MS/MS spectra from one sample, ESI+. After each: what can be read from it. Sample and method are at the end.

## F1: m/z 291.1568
71.0859 / 10 <C5H11+>
81.0702 / 4 <C6H9+>
95.0492 / 5 <C6H7O+>
95.0856 / 4 <C7H11+>
99.0805 / 11 <C6H11O+>
175.1118 / 5 <C12H15O+>
193.1220 / 7 <C12H17O2+ (loss of C3H7NaO2)>
245.1905 / 6
273.1845 / 7
291.1568 / 100 <C15H24NaO4+ (precursor)>
-> Ion C15H24NaO4+, likely [M+Na]+ of C15H24O4; structure open. Confidence 0.88. Retention 287 s.

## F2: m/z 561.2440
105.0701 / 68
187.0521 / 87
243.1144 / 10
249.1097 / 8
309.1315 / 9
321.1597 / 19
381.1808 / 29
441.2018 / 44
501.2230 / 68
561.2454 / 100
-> Neutral losses: C2H4O2 to 501.2230, C6H12O6 to 381.1808. Fragments with one fitting formula: 105.0701 C8H9+. Retention 286 s.

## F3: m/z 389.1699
115.0867 / 16
215.0446 / 14 <C7H13NaO4P+>
233.0553 / 14 <C7H15NaO5P+>
259.0344 / 14 <C8H13NaO6P+>
289.1180 / 45 <C11H23NaO5P+>
315.0985 / 16
333.1084 / 26 <C12H23NaO7P+ (loss of C4H8)>
343.1289 / 11 <C14H25NaO6P+ (loss of C2H6O)>
343.1658 / 16 <C15H29NaO5P+ (loss of CH2O2)>
345.1811 / 100 <C15H31NaO5P+ (loss of CO2)>
-> Tentative composition C16H31NaO7P+. This scan alone may not settle the call. Confidence 0.72. Retention 285 s.

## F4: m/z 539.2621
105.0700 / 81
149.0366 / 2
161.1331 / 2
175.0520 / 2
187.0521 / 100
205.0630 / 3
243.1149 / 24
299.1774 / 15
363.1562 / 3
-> Fragments with one fitting formula: 105.0700 C8H9+. Tentative formulas, best first: C24H44O11P+ (score 0.42, explains 100%); C29H40NaO8+ (score 0.16, explains 97%). Retention 286 s.

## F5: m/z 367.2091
81.0700 / 5 <C6H9+>
93.0701 / 5 <C7H9+>
95.0855 / 7 <C7H11+>
152.9949 / 7
162.9791 / 6
180.9899 / 24
211.0945 / 22 <C9H16NaO4+>
223.0949 / 9 <C10H16NaO4+>
293.2111 / 8 <C18H29O3+ (loss of H3NaO3)>
367.2086 / 100 <C18H32NaO6+ (precursor)>
-> Ion C18H32NaO6+, likely [M+Na]+ of C18H32O6; structure open. Confidence 0.91. Retention 289 s.

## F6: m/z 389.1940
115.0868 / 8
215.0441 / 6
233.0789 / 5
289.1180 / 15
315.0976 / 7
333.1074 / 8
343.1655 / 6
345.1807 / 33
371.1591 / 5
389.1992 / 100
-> Fragments with one fitting formula: 115.0868 C5H11N2O+. Retention 285 s.

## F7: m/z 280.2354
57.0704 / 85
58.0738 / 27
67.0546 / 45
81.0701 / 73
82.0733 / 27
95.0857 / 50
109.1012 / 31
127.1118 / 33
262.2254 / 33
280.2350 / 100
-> Neutral losses: H2O to 262.2254. Fragments with one fitting formula: 127.1118 C8H15O+, 67.0546 C5H7+, 57.0704 C4H9+. Retention 287 s.

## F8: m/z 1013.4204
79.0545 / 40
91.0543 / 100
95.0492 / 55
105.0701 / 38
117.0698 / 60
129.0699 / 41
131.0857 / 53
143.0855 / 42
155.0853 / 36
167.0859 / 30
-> Fragments with one fitting formula: 155.0853 C12H11+, 143.0855 C11H11+, 131.0857 C10H11+, 129.0699 C10H9+, 117.0698 C9H9+, 105.0701 C8H9+, 95.0492 C6H7O+, 91.0543 C7H7+, 79.0545 C6H7+. Retention 288 s.

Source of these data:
Source: Homo sapiens
MS platform: Q Exactive
Study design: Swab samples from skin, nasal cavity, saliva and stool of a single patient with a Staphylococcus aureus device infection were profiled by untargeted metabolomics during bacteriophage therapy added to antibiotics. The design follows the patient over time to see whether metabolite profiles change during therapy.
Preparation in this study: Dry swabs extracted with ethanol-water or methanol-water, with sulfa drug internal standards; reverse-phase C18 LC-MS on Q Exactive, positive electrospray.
Extract: methanol-water (4:1)
Method: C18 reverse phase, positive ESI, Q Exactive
Time: day 15
Treatment: bacteriophage therapy with antibiotics
Material: saliva swab
Clinical group: Staphylococcus aureus device infection
Dataset: Bacteriophage
MassIVE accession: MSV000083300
